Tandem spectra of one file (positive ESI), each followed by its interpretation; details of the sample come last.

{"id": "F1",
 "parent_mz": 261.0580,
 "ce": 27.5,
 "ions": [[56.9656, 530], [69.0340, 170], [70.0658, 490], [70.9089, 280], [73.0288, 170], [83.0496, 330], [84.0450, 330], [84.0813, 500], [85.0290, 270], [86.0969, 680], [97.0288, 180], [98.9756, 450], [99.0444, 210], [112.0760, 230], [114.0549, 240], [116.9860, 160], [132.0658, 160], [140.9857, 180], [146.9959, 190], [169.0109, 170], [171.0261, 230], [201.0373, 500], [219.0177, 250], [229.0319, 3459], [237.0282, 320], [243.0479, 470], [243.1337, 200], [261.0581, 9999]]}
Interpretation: Neutral losses: H2O to 243.0479, CH4O to 229.0319, C2H4O2 to 201.0373. Small ions: 114.0549 C5H8NO2+, 99.0444 C5H7O2+, 97.0288 C5H5O2+, 85.0290 C4H5O2+, 83.0496 C5H7O+. No formula scored well. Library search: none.

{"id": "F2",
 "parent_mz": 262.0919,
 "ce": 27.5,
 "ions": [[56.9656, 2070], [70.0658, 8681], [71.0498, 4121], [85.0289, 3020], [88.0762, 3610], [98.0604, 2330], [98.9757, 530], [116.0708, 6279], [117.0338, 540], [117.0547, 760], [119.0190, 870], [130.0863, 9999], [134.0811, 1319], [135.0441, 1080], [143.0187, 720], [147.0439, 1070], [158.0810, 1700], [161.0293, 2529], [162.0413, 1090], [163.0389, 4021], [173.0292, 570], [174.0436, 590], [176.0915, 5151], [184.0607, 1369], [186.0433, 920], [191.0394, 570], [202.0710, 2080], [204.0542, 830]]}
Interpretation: Tentative composition C10H16NO7+. Class: Carboxylic acids and derivatives. Confidence 0.88.
Candidates for C10H15NO7 [M+H]+, with the chance of each: 2-(3-carboxypropanoylamino)hexanedioic acid, O=C(O)CCCC(NC(=O)CCC(=O)O)C(=O)O: 0.20; something else: 0.80
Fragment ions: 202.0710 C8H12NO5+ loss of C2H4O2; 184.0607 C8H10NO4+ loss of C2H6O3; 176.0915 C7H14NO4+ loss of C3H2O3; 163.0389 C9H7O3+ loss of CH9NO4; 158.0810 C7H12NO3+; 147.0439 C9H7O2+; 143.0187 C2H7O7+; 135.0441 C8H7O2+; 134.0811 C5H12NO3+; 130.0863 C6H12NO2+; 117.0547 C5H9O3+; 117.0338 C8H5O+; 116.0708 C5H10NO2+; 98.0604 C5H8NO+; 88.0762 C4H10NO+; 85.0289 C4H5O2+; 71.0498 C4H7O+; 70.0658 C4H8N+

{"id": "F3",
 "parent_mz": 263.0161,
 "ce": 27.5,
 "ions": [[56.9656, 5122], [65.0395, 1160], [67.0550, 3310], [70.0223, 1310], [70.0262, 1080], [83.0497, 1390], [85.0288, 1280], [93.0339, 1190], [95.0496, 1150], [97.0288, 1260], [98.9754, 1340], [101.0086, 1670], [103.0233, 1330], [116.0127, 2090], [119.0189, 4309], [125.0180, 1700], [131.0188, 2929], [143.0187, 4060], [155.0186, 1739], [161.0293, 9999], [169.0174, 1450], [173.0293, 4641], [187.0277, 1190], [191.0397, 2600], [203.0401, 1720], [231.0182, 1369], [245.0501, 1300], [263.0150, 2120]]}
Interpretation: Small ions: 97.0288 C5H5O2+, 95.0496 C6H7O+, 93.0339 C6H5O+, 85.0288 C4H5O2+. No formula scored well. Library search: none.

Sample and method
Study organism: Kadsura longipedunculata
Instrument: Q Exactive
Study: Reference metabolome of Kadsura longipedunculata, several tissues, redundant spectra removed
